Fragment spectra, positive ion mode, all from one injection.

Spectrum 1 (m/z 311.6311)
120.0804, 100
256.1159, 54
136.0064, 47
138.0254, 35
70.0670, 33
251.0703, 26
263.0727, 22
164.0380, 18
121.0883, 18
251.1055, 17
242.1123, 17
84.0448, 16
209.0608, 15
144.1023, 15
Fragments with one fitting formula: 84.0448 C4H6NO+. Often a marker: 84.0448 (glutamate or glutamine fragment); isomers are possible. tR 16.6 min.

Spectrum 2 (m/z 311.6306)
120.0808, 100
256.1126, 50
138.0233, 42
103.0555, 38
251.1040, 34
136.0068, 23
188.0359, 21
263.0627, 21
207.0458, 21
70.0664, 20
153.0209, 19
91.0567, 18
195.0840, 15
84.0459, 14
Fragments with one fitting formula: 70.0664 C4H8N+. Often a marker: 70.0664 (proline immonium); isomers are possible. tR 16.6 min.

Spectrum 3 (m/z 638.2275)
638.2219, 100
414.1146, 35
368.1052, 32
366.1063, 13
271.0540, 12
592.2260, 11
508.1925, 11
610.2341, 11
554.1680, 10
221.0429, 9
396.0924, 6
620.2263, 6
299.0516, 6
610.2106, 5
Mass differences fit CO to 610.2341, CH2O2 to 592.2260. tR 16.7 min.

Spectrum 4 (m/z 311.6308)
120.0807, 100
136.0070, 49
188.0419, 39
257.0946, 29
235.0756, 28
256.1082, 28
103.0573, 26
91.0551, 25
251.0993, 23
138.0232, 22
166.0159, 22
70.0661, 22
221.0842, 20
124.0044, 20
Fragments with one fitting formula: 91.0551 C7H7+, 70.0661 C4H8N+. Often a marker: 91.0551 (benzyl or tropylium), 70.0661 (proline immonium); isomers are possible. tR 16.7 min.

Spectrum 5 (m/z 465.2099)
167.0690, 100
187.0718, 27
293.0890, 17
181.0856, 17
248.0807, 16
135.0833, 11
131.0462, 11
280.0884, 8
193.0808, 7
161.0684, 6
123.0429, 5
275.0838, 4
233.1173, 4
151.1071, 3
Ion formula probably C24H33O9+. Another ion of the same compound would help confirm this. tR 16.7 min.

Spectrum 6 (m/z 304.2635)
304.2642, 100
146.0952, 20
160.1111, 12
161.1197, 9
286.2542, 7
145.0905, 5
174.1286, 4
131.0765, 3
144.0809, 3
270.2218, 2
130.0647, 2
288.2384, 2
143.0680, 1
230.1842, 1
C20H34NO+; most likely C20H33NO as [M+H]+. No structure assigned. Estimated probability 0.87. tR 16.7 min.
Peak assignments: 130.0647: C9H8N+; 144.0809: C10H10N+; 160.1111: C11H14N+; 161.1197: C11H15N+•; 174.1286: C12H16N+; 270.2218: C19H28N+ loss of CH6O; 286.2542: C20H32N+ loss of H2O; 304.2642: precursor

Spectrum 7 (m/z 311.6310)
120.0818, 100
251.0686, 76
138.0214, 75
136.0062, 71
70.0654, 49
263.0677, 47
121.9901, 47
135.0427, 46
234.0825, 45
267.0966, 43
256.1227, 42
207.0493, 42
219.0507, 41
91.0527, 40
Fragments with one fitting formula: 70.0654 C4H8N+. Often a marker: 70.0654 (proline immonium); isomers are possible. tR 16.7 min.

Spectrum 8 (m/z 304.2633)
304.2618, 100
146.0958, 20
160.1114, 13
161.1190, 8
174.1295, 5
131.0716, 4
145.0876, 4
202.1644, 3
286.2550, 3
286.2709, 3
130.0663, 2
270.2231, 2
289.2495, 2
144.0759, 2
Candidate ion formulas, none certain: C20H34NO+ (score 0.92, explains 49%). If right, neutral C20H33NO, [M+H]+. Assuming C20H34NO+: fragment formulas: 286.2550 C20H32N+, 270.2231 C19H28N+, 160.1114 C11H14N+, 146.0958 C10H12N+, 130.0663 C9H8N+. tR 16.8 min.

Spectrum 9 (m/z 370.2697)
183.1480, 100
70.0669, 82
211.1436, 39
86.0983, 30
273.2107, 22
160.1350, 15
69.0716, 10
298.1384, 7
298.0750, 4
C19H36N3O4+; most likely C19H35N3O4 as [M+H]+. No structure assigned. This scan alone may not settle the call. Estimated probability 0.91. tR 16.8 min.
Peak assignments: 183.1480: C10H19N2O+; 211.1436: C11H19N2O2+; 273.2107: C18H27NO+•

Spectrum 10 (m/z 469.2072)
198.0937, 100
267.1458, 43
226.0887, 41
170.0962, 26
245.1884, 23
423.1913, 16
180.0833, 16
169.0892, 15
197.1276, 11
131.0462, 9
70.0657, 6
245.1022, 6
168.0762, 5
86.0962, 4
Fragments with one fitting formula: 170.0962 C12H12N+, 70.0657 C4H8N+. tR 16.8 min.

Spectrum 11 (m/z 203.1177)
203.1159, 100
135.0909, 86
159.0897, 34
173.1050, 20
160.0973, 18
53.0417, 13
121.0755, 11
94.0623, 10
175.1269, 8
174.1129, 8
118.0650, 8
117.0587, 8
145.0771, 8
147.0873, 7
Fragments with one fitting formula: 118.0650 C8H8N+. tR 16.8 min.

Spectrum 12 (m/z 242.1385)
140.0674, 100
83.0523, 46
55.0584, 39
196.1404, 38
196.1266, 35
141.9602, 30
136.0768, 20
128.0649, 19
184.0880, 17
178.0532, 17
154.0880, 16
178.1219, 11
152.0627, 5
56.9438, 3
Ion formula C12H20NO4+; adduct and structure open. This scan alone may not settle the call. Some main peaks are unassigned, so the spectrum may be mixed. tR 16.8 min.

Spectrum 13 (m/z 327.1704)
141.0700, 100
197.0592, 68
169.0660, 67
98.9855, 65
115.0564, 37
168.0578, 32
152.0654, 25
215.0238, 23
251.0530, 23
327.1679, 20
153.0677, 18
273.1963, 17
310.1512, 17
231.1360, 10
C19H23N2O3+; most likely C19H22N2O3 as [M+H]+. No structure assigned. Estimated probability 0.88. tR 16.8 min.
Peak assignments: 141.0700: C11H9+; 168.0578: C12H8O+•; 169.0660: C12H9O+; 197.0592: C13H9O2+; 327.1679: precursor

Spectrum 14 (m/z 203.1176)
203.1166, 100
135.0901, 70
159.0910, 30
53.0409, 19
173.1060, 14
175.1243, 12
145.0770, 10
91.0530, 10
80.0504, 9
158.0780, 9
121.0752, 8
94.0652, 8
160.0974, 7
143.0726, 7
Ion formula probably C12H15N2O+. This spectrum alone may not be enough to confirm it. tR 16.8 min.

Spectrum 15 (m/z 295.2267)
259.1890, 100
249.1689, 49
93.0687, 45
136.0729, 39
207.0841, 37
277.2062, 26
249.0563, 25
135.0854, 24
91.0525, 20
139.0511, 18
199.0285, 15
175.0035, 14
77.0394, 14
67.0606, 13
Ion formula probably C18H31O3+. Some main peaks are unassigned, so the spectrum may be mixed. tR 16.8 min.

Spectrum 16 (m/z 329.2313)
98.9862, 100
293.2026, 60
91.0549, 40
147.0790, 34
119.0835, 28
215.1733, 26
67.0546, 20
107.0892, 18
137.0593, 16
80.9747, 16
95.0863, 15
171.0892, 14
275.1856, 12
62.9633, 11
Fragments with one fitting formula: 95.0863 C7H11+, 91.0549 C7H7+, 67.0546 C5H7+. Often a marker: 91.0549 (benzyl or tropylium); isomers are possible. tR 16.9 min.

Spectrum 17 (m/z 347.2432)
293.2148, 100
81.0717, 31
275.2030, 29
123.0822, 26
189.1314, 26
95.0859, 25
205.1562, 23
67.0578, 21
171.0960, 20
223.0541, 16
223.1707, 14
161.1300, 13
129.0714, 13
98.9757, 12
Ion formula probably C18H35O6+. Some main peaks are unassigned, so the spectrum may be mixed. tR 16.9 min.

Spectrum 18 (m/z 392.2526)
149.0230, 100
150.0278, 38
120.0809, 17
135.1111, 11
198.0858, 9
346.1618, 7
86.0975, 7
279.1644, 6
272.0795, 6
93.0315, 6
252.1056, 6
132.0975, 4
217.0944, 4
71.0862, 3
Fragments with one fitting formula: 120.0809 C8H10N+, 86.0975 C5H12N+. Often a marker: 120.0809 (phenylalanine immonium); isomers are possible. tR 16.9 min.

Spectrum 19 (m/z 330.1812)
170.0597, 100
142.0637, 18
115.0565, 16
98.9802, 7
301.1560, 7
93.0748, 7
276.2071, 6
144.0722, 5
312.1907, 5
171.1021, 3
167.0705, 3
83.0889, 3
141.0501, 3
Ion formula probably C18H24N3O3+. Estimated probability 0.70. tR 16.9 min.
Peak assignments: 170.0597: C11H8NO+; 301.1560: C17H21N2O3+ loss of CH3N

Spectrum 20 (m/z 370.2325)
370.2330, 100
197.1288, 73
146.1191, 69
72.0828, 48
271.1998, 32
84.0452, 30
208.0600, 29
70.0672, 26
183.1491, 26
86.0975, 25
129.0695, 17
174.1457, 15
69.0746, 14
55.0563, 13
Ion formula probably C18H32N3O5+. tR 16.9 min.

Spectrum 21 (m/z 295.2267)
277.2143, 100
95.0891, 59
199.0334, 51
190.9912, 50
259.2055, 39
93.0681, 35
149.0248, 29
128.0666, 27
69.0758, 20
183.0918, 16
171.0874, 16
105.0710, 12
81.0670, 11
Ion formula C18H31O3+; adduct and structure open. tR 17.0 min.

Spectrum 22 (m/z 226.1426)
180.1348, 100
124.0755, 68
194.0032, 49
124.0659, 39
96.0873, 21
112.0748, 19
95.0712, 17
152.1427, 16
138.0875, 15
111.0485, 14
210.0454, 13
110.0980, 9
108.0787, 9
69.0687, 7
Ion formula probably C12H20NO3+. This spectrum alone may not be enough to confirm it. tR 17.0 min.

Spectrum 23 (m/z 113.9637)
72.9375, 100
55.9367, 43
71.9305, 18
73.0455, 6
Likely inorganic or metal-containing ion. Estimated probability 0.80. tR 17.0 min.

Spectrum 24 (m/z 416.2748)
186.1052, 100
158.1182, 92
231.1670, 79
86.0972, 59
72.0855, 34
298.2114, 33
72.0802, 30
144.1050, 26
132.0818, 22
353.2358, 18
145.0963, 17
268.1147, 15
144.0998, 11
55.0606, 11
Fragments with one fitting formula: 158.1182 C8H16NO2+, 145.0963 C6H13N2O2+, 132.0818 C9H10N+, 86.0972 C5H12N+, 72.0802 C4H10N+. Often a marker: 86.0972 (leucine or isoleucine immonium); isomers are possible. tR 17.1 min.

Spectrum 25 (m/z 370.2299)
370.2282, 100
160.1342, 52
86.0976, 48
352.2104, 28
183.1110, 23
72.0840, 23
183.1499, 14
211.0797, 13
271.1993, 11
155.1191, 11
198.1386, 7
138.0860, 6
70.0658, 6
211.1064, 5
Fragments with one fitting formula: 160.1342 C8H18NO2+, 155.1191 C8H15N2O+, 86.0976 C5H12N+, 70.0658 C4H8N+. Often a marker: 86.0976 (leucine or isoleucine immonium); isomers are possible. tR 17.1 min.

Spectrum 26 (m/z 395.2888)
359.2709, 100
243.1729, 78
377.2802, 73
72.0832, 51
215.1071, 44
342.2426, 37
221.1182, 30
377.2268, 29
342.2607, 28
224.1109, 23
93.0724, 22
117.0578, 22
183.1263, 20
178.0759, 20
Ion formula probably C22H39N2O4+. Estimated probability 0.57. tR 17.1 min.
Peak assignments: 117.0578: C8H7N+•; 215.1071: C14H15O2+; 221.1182: C13H17O3+; 342.2426: C22H32NO2+ loss of 2 H2O + NH3; 359.2709: C22H35N2O2+ loss of 2 H2O; 377.2802: C22H37N2O3+ loss of H2O

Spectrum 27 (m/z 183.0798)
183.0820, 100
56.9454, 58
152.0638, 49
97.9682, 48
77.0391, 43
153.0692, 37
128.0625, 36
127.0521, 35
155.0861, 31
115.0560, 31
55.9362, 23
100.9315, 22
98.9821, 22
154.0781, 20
Ion formula probably C13H11O+. This scan alone may not settle the call. Some main peaks are unassigned, so the spectrum may be mixed. tR 17.1 min.

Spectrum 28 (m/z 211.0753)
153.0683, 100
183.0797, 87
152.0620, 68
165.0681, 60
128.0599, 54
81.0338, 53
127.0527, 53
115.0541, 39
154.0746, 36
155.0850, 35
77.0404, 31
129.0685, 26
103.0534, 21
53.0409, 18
Ion formula C14H11O2+; adduct and structure open. tR 17.2 min.

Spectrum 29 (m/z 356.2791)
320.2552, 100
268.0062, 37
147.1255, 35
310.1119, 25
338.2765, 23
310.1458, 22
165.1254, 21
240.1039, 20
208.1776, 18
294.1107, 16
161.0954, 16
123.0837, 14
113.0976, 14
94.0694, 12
Ion formula probably C20H38NO4+. tR 17.2 min.

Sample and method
Source given for the study: vinegar
Acquired on: Agilent 5977B,  TripleTOF5600
Run details: material: commercial vinegar
Title: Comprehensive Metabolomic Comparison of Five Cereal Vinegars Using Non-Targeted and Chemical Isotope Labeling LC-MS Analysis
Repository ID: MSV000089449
